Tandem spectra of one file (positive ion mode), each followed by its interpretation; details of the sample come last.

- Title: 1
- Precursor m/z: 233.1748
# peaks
57.034   999 <C3H5O+>
57.089   67
59.050   436 <C3H7O+>
59.953   67
123.906   70
168.939   78
217.238   80
Result: Best ion formula, uncertain: C12H25O4+. Eluted at 507 s. CE 35.

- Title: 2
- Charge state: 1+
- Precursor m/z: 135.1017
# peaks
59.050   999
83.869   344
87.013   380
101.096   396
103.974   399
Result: C6H15O3+; most likely C6H14O3 as [M+H]+. No structure assigned. Eluted at 507 s. CE 35.

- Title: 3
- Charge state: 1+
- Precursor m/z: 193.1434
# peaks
57.034   53 <C3H5O+>
59.050   999 <C3H7O+>
103.983   38
157.192   39
Result: C9H21O4+; most likely C9H20O4 as [M+H]+. No structure assigned. Eluted at 508 s. CE 35.
Candidates for C9H20O4 [M+H]+, with the chance of each: 0.30 2-[2-(2-hydroxypropoxy)propoxy]propan-1-ol, CC(O)COC(C)COC(C)CO | 0.03 CC(CO)OCCCOCCCO (in silico) | 0.67 something else

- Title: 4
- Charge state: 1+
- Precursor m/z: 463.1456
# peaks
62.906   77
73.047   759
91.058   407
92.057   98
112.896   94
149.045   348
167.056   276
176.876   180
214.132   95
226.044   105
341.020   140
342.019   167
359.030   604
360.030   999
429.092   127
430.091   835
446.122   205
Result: Likely siloxane background ion. Eluted at 508 s. CE 35.

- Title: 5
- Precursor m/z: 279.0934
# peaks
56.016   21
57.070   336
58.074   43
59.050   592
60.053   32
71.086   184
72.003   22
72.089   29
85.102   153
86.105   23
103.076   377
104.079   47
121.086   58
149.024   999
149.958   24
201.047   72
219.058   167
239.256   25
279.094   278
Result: Best ion formula, uncertain: C18H16OP+. The spectrum may be mixed. Eluted at 508 s. CE 35.

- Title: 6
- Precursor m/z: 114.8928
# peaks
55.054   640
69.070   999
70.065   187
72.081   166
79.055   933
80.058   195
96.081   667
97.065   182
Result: No confident match or formula. The spectrum may be mixed. Eluted at 508 s. CE 35.

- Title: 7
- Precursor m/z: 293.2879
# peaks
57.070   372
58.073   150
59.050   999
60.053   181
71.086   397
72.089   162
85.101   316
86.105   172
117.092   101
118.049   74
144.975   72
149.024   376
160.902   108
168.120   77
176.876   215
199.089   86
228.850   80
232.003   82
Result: C16H38NO3+; most likely C16H34O3 as [M+NH4]+. No structure assigned. What was isolated is the M+1 isotope of that ion. Eluted at 508 s. CE 35.

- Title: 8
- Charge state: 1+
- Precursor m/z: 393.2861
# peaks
57.070   86 <C4H9+>
115.010   36
176.876   42
218.130   33
266.269   39
292.203   41 <C16H26N3O2+>
293.188   48 <C16H25N2O3+>
302.187   81
376.261   999 <C21H34N3O3+>
376.897   32
Result: Tentatively CC(C)(C)C(=O)Nc1cc(NC(=O)C(C)(C)C)cc(NC(=O)C(C)(C)C)c1 or a related isomer (C21H33N3O3, [M+NH4]+). Class: Benzene and substituted derivatives. Eluted at 509 s. CE 35.
Candidates for C21H33N3O3 [M+NH4]+, with the chance of each: 0.42 CC(C)(C)C(=O)Nc1cc(NC(=O)C(C)(C)C)cc(NC(=O)C(C)(C)C)c1 | 0.58 something else

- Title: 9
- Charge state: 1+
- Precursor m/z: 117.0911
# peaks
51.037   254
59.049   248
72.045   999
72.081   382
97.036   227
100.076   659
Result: C6H13O2+; most likely C6H12O2 as [M+H]+. No structure assigned. Some main peaks are unassigned, so the spectrum may be mixed. Eluted at 509 s. CE 35.

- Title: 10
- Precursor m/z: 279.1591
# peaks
57.070   250 <C4H9+>
59.050   418 <C3H7O+>
60.053   46
71.086   169 <C5H11+>
72.089   28
85.102   66 <C6H13+>
94.930   34
103.076   267 <C5H11O2+>
103.858   22
104.079   55
104.945   24
121.029   59 <C7H5O2+>
121.086   37
149.024   999 <C8H5O3+>
173.052   26
190.852   28
199.962   23
201.047   87
219.058   151
239.106   29
243.969   27
Result: C16H23O4+; most likely C16H22O4 as [M+H]+. No structure assigned. Class: Benzene and substituted derivatives. The spectrum may be mixed. Eluted at 509 s. CE 35.
Candidates for C16H22O4 [M+H]+, with the chance of each: 0.16 Diisobutyl phthalate, CC(C)COC(=O)c1ccccc1C(=O)OCC(C)C | 0.07 Octyl hydrogen phthalate, CCCCCCCCOC(=O)c1ccccc1C(=O)O | 0.06 Dibutyl phthalate, CCCCOC(=O)c1ccccc1C(=O)OCCCC | 0.71 something else

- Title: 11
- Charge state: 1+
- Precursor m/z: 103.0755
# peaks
61.029   766 <C2H5O2+>
65.987   706
83.108   666
85.065   999 <C5H9O+>
Result: C5H11O2+; most likely C5H10O2 as [M+H]+. No structure assigned. Eluted at 510 s. CE 35.
Candidates for C5H10O2 [M+H]+, with the chance of each: 0.21 2-methoxy-4-methyloxetane, COC1CC(C)O1 | 0.10 Isopropyl acetate, CC(=O)OC(C)C | 0.08 Propyl acetate, CCCOC(C)=O | 0.61 something else

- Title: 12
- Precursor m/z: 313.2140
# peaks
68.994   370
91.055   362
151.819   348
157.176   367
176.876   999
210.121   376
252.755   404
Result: Composition C16H34KO3+; not identified further. Another ion of the same compound would help confirm this. Some main peaks are unassigned, so the spectrum may be mixed. Eluted at 510 s. CE 35.

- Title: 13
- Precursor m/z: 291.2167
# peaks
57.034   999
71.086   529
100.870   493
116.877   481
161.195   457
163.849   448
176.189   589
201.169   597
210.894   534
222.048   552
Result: Best ion formula, uncertain: C15H31O5+. A better scan would help confirm this. Some main peaks are unassigned, so the spectrum may be mixed. Eluted at 510 s. CE 35.

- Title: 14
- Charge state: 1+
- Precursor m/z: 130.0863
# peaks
70.066   955 <C4H8N+>
84.081   999 <C5H10N+>
130.087   238 <precursor>
Result: C6H12NO2+; most likely C6H11NO2 as [M+H]+. No structure assigned. Eluted at 510 s. CE 35.

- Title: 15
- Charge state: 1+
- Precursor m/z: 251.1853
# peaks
57.034   146 <C3H5O+>
59.050   999 <C3H7O+>
117.091   78 <C6H13O2+>
176.876   113
Result: [M+H]+ of C12H26O5; best candidate, uncertain: Tetrapropylene glycol, CC(O)COC(C)COC(C)COC(C)CO. Class: Organooxygen compounds. Eluted at 511 s. CE 35.
Candidates for C12H26O5 [M+H]+, with the chance of each: 0.53 Tetrapropylene glycol, CC(O)COC(C)COC(C)COC(C)CO | 0.06 CC(O)COC(C)COCC(C)OCC(C)O | 0.05 1-[2-[2-(2-hydroxypropoxy)propoxy]propoxy]propan-2-ol, CC(O)COCC(C)OCC(C)OCC(C)O | 0.05 CC(O)COCC(C)OC(C)COCC(C)O | 0.05 3-[3-[3-(3-hydroxypropoxy)propoxy]propoxy]propan-1-ol, OCCCOCCCOCCCOCCCO | 0.26 something else

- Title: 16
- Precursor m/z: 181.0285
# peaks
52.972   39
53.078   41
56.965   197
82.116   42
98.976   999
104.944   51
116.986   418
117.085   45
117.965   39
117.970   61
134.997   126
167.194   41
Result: Likely inorganic or metal-containing ion. Eluted at 511 s. CE 35.

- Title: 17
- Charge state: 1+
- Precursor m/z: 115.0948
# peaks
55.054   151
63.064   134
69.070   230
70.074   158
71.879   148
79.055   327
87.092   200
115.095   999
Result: Composition C6H12NO+; not identified further. What was isolated is the M+1 isotope of that ion. The spectrum may be mixed. Eluted at 511 s. CE 35.

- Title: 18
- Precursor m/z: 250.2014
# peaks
57.034   999 <C3H5O+>
59.050   381 <C3H7O+>
67.934   62
99.081   75 <C6H11O+>
115.076   73 <C6H11O2+>
157.123   99 <C9H17O2+>
176.876   146
189.066   71
232.122   85
Result: Best ion formula, uncertain: C12H28NO4+. Eluted at 511 s. CE 35.
Candidates for C12H24O4 [M+NH4]+, with the chance of each: 0.31 C=CCOCC(C)OCC(C)OCC(C)O | 0.05 2-[2-(2-prop-2-enoxypropoxy)propoxy]propan-1-ol, C=CCOC(C)COC(C)COC(C)CO | 0.64 something else

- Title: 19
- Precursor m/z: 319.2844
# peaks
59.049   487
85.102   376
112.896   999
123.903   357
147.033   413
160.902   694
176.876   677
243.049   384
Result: Best ion formula, uncertain: C18H39O4+. Another ion of the same compound would help confirm this. Some main peaks are unassigned, so the spectrum may be mixed. Eluted at 512 s. CE 35.

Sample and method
Source: Vibrio cholerae
MS platform: Thermo Fusion Orbitrap
Strain: N16961 background
Material: bacterial cells
Method: hilic pos
Run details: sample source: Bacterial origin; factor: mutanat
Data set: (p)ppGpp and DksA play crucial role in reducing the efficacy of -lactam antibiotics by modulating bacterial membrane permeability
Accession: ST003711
